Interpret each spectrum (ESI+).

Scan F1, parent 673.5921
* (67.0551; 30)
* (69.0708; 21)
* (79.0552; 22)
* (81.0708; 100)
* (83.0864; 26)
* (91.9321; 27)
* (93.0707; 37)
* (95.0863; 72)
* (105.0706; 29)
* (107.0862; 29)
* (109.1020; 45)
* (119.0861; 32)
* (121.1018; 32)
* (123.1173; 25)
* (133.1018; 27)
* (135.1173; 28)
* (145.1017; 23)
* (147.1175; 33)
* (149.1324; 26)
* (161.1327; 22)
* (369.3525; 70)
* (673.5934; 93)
Likely the lipid CE 20:4 (C47H76O2, [M+H]+). RT = 1007 s.
Fragment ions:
  m/z 67.0551 C5H7+
  m/z 69.0708 C5H9+
  m/z 79.0552 C6H7+
  m/z 81.0708 C6H9+
  m/z 83.0864 C6H11+
  m/z 93.0707 C7H9+
  m/z 95.0863 C7H11+
  m/z 105.0706 C8H9+
  m/z 107.0862 C8H11+
  m/z 109.1020 C8H13+
  m/z 119.0861 C9H11+
  m/z 121.1018 C9H13+
  m/z 123.1173 C9H15+
  m/z 133.1018 C10H13+
  m/z 135.1173 C10H15+
  m/z 145.1017 C11H13+
  m/z 147.1175 C11H15+
  m/z 149.1324 C11H17+
  m/z 161.1327 C12H17+
  m/z 369.3525 C27H45+
  m/z 673.5934 C47H77O2+ precursor

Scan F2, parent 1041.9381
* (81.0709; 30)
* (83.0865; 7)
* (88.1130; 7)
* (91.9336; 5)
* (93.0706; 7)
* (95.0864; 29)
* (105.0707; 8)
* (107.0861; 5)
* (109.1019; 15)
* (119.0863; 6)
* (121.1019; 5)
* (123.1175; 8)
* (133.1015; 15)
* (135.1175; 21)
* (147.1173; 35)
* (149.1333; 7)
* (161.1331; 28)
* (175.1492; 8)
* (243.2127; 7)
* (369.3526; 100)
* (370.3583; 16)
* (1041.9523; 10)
By mass alone: 149.1333 C11H17+, 135.1175 C10H15+, 123.1175 C9H15+, 119.0863 C9H11+, 109.1019 C8H13+, 107.0861 C8H11+, 105.0707 C8H9+, 95.0864 C7H11+, 93.0706 C7H9+, 88.1130 C5H14N+, 83.0865 C6H11+, 81.0709 C6H9+. RT = 1009 s

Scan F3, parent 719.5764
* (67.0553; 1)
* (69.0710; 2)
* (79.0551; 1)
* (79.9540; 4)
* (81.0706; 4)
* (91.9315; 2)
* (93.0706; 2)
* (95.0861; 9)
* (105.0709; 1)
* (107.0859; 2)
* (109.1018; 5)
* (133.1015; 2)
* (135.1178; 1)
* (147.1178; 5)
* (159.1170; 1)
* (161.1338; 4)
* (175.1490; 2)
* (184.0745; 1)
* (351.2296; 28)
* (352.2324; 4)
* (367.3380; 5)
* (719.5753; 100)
A weak lead: CE 22:6, C49H76O2, [M+Na]+. RT = 997 s.
Fragment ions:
  m/z 67.0553 C5H7+
  m/z 69.0710 C5H9+
  m/z 79.0551 C6H7+
  m/z 81.0706 C6H9+
  m/z 93.0706 C7H9+
  m/z 95.0861 C7H11+
  m/z 105.0709 C8H9+
  m/z 107.0859 C8H11+
  m/z 109.1018 C8H13+
  m/z 133.1015 C10H13+
  m/z 135.1178 C10H15+
  m/z 147.1178 C11H15+
  m/z 159.1170 C12H15+
  m/z 161.1338 C12H17+
  m/z 175.1490 C13H19+
  m/z 351.2296 C22H32NaO2+
  m/z 719.5753 C49H76NaO2+ precursor

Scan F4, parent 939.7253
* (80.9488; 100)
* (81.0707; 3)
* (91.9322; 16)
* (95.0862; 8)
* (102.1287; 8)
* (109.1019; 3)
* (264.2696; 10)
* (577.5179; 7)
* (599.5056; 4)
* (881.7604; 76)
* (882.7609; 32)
By mass alone: 102.1287 C6H16N+, 95.0862 C7H11+. RT = 1008 s

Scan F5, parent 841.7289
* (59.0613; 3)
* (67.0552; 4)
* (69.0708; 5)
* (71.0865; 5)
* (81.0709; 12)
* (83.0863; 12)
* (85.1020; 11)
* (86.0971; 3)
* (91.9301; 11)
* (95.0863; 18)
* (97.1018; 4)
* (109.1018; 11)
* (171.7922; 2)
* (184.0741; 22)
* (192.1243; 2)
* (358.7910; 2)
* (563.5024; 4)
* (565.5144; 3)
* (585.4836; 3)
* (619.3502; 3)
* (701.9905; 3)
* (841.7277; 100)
By mass alone: 109.1018 C8H13+, 97.1018 C7H13+, 95.0863 C7H11+, 86.0971 C5H12N+, 85.1020 C6H13+, 83.0863 C6H11+, 81.0709 C6H9+, 71.0865 C5H11+, 69.0708 C5H9+, 67.0552 C5H7+, 59.0613 C2H7N2+. RT = 998 s

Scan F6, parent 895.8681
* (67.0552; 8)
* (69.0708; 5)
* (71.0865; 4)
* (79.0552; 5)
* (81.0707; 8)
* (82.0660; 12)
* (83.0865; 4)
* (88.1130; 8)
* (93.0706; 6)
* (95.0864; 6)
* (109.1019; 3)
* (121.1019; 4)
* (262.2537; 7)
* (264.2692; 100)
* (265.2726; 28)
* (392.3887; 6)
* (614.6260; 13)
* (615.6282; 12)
By mass alone: 95.0864 C7H11+, 93.0706 C7H9+, 88.1130 C5H14N+, 82.0660 C5H8N+, 81.0707 C6H9+, 69.0708 C5H9+, 67.0552 C5H7+. RT = 1004 s

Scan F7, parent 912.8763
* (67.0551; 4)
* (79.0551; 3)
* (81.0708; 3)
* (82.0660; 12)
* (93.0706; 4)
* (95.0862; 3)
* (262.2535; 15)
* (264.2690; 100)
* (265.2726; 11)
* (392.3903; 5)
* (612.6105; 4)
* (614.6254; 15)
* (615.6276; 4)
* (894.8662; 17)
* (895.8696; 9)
Tentative composition C60H114NO4+. RT = 1003 s.
Fragment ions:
  m/z 82.0660 C5H8N+
  m/z 262.2535 C18H32N+
  m/z 264.2690 C18H34N+
  m/z 392.3903 C26H50NO+
  m/z 614.6254 C42H80NO+
  m/z 894.8662 C60H112NO3+

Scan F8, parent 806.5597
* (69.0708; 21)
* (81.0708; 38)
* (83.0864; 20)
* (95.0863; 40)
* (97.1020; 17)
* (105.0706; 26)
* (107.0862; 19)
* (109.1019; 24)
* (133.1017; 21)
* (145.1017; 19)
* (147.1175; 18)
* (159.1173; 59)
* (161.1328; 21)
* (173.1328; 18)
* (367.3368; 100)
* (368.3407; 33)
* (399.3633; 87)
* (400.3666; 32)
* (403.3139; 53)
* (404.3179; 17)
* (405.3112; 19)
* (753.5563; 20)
By mass alone: 109.1019 C8H13+, 107.0862 C8H11+, 105.0706 C8H9+, 97.1020 C7H13+, 95.0863 C7H11+, 83.0864 C6H11+, 81.0708 C6H9+, 69.0708 C5H9+. RT = 1000 s

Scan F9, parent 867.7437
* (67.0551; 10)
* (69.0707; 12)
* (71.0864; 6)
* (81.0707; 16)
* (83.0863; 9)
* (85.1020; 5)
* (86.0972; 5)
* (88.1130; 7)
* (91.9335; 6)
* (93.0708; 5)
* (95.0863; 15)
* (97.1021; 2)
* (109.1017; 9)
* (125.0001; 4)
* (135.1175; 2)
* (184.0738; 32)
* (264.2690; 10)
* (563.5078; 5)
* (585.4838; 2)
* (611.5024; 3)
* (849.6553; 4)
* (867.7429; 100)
By mass alone: 135.1175 C10H15+, 109.1017 C8H13+, 97.1021 C7H13+, 95.0863 C7H11+, 93.0708 C7H9+, 88.1130 C5H14N+, 86.0972 C5H12N+, 85.1020 C6H13+, 83.0863 C6H11+, 81.0707 C6H9+, 71.0864 C5H11+, 69.0707 C5H9+, 67.0551 C5H7+. RT = 997 s

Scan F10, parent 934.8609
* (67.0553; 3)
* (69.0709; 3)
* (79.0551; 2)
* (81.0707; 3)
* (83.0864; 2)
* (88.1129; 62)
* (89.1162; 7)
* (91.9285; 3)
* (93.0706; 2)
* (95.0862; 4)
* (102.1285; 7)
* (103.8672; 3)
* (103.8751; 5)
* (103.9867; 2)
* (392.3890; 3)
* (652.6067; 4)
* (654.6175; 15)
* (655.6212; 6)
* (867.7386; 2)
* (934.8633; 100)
By mass alone: 102.1285 C6H16N+, 95.0862 C7H11+, 88.1129 C5H14N+, 67.0553 C5H7+. RT = 1003 s

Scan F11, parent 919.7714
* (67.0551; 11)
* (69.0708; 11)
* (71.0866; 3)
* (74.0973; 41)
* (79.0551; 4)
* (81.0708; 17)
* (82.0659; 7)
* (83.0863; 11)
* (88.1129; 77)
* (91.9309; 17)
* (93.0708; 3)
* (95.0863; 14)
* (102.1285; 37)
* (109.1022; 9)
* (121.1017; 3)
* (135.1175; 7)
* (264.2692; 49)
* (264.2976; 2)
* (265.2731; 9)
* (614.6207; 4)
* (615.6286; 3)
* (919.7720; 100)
Composition C58H104NaO6+; not identified further. Another ion of the same compound would help confirm this. Some main peaks are unassigned, so the spectrum may be mixed. RT = 1002 s

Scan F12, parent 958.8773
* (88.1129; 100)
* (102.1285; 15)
Tentative composition C61H116NO6+. A better scan would help confirm this. RT = 1001 s

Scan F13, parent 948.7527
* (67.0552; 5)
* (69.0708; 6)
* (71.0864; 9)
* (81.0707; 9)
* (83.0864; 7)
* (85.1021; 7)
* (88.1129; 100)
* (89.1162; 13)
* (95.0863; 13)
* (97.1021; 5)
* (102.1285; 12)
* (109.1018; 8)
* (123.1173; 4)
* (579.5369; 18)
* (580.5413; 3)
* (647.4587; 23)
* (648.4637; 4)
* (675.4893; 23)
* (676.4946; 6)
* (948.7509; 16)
By mass alone: 109.1018 C8H13+, 102.1285 C6H16N+, 95.0863 C7H11+, 88.1129 C5H14N+, 85.1021 C6H13+, 83.0864 C6H11+, 81.0707 C6H9+, 71.0864 C5H11+, 69.0708 C5H9+, 67.0552 C5H7+. RT = 1004 s

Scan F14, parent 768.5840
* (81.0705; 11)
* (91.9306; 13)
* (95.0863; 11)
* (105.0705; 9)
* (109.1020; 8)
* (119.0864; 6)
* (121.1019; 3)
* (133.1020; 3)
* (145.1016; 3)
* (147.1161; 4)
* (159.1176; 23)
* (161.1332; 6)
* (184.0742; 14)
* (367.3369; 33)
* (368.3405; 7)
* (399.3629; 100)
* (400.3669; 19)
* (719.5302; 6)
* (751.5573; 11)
Tentative composition C40H82NO12+. The call may need more than this one scan. RT = 998 s.
Fragment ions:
  m/z 81.0705 C6H9+
  m/z 95.0863 C7H11+
  m/z 105.0705 C8H9+
  m/z 109.1020 C8H13+
  m/z 119.0864 C9H11+
  m/z 159.1176 C12H15+
  m/z 161.1332 C12H17+
  m/z 367.3369 C27H43+
  m/z 399.3629 C28H47O+
  m/z 719.5302 C39H75O11+
  m/z 751.5573 C40H79O12+
Ranked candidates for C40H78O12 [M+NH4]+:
  CCCCCCCCCCCC(=O)OCCOCCOCCOCCOCCOCCOCCOCCOCCOC(=O)CCCCCCCCC: 0.23
  other: 0.77

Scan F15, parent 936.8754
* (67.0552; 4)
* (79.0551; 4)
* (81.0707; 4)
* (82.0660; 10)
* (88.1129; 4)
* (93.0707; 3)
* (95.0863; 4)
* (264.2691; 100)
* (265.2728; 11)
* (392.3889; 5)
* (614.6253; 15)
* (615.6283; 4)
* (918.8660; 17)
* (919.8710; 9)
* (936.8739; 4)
Neutral losses: H2O to 918.8660. By mass alone: 82.0660 C5H8N+. RT = 999 s

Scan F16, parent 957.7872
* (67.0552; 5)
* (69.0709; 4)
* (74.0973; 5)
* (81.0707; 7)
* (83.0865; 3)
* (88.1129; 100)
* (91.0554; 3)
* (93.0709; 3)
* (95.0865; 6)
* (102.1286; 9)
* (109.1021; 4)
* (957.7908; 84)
Composition C61H106NaO6+; not identified further. Another ion of the same compound would help confirm this. Some main peaks are unassigned, so the spectrum may be mixed. RT = 1003 s

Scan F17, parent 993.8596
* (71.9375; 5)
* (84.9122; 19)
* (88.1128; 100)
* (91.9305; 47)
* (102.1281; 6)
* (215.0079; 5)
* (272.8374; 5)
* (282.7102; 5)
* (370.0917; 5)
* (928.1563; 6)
Tentative composition C63H113N2O6+. Another ion of the same compound would help confirm this. RT = 999 s.
Fragment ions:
  m/z 88.1128 C5H14N+
  m/z 102.1281 C6H16N+

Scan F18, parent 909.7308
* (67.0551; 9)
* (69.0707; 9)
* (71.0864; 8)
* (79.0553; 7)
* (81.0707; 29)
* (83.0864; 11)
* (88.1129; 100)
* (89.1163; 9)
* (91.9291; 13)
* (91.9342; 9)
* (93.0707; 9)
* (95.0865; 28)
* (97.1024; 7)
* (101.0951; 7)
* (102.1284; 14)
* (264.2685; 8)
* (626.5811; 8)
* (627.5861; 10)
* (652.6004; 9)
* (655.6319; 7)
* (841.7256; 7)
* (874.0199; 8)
Composition C56H102KO6+; not identified further. Another ion of the same compound would help confirm this. RT = 1002 s

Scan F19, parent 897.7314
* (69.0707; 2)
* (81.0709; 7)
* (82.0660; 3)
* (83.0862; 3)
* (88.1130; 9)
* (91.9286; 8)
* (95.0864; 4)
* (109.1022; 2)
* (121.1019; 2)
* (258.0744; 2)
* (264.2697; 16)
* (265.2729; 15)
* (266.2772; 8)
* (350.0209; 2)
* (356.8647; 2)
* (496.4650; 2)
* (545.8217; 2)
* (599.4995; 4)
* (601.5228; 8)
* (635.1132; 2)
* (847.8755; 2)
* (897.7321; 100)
Composition C55H102KO6+; not identified further. Another ion of the same compound would help confirm this. RT = 1006 s

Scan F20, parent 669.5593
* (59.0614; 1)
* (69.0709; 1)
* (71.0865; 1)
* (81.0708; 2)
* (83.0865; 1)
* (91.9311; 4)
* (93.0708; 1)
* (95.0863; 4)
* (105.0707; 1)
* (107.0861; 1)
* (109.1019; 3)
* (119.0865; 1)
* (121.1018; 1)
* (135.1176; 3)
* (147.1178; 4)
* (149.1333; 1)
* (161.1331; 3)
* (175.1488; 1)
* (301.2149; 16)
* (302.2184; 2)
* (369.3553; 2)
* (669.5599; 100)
A weak lead: CE 18:3, C45H74O2, [M+Na]+. RT = 1000 s.
Fragment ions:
  m/z 69.0709 C5H9+
  m/z 71.0865 C5H11+
  m/z 81.0708 C6H9+
  m/z 83.0865 C6H11+
  m/z 93.0708 C7H9+
  m/z 95.0863 C7H11+
  m/z 105.0707 C8H9+
  m/z 107.0861 C8H11+
  m/z 109.1019 C8H13+
  m/z 119.0865 C9H11+
  m/z 121.1018 C9H13+
  m/z 135.1176 C10H15+
  m/z 147.1178 C11H15+
  m/z 149.1333 C11H17+
  m/z 161.1331 C12H17+
  m/z 175.1488 C13H19+
  m/z 301.2149 C18H30NaO2+
  m/z 369.3553 C27H45+
  m/z 669.5599 C45H74NaO2+ precursor

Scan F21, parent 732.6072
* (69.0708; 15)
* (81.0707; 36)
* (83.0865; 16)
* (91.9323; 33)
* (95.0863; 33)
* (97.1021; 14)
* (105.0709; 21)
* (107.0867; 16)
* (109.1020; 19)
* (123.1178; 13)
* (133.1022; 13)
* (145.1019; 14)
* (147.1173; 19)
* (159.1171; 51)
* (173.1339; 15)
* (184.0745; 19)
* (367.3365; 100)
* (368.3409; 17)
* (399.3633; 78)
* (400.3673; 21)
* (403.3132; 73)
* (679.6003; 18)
By mass alone: 173.1339 C13H17+, 145.1019 C11H13+, 133.1022 C10H13+, 123.1178 C9H15+, 109.1020 C8H13+, 107.0867 C8H11+, 105.0709 C8H9+, 97.1021 C7H13+, 95.0863 C7H11+, 83.0865 C6H11+, 81.0707 C6H9+, 69.0708 C5H9+. RT = 1005 s

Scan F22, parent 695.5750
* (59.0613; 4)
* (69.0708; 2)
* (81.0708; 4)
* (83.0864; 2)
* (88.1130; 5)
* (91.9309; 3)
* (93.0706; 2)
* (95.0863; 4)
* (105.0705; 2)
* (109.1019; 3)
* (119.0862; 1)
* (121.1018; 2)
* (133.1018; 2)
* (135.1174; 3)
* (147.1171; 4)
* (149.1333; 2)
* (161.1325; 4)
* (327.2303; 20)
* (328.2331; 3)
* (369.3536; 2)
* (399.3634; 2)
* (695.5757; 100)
A weak lead: CE 20:4, C47H76O2, [M+Na]+. RT = 1004 s.
Fragment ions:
  m/z 69.0708 C5H9+
  m/z 81.0708 C6H9+
  m/z 83.0864 C6H11+
  m/z 93.0706 C7H9+
  m/z 95.0863 C7H11+
  m/z 105.0705 C8H9+
  m/z 109.1019 C8H13+
  m/z 119.0862 C9H11+
  m/z 121.1018 C9H13+
  m/z 133.1018 C10H13+
  m/z 135.1174 C10H15+
  m/z 147.1171 C11H15+
  m/z 149.1333 C11H17+
  m/z 327.2303 C20H32NaO2+
  m/z 695.5757 C47H76NaO2+ precursor

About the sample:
Species: Homo sapiens
Mass spectrometer: Q-Exactive
Study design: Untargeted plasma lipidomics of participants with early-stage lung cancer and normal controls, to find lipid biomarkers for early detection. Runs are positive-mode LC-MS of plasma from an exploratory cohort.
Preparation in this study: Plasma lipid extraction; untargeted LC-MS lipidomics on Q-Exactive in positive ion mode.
Method: positive mode LC-MS, Q-Exactive
Clinical group: normal control
Material: plasma
Title: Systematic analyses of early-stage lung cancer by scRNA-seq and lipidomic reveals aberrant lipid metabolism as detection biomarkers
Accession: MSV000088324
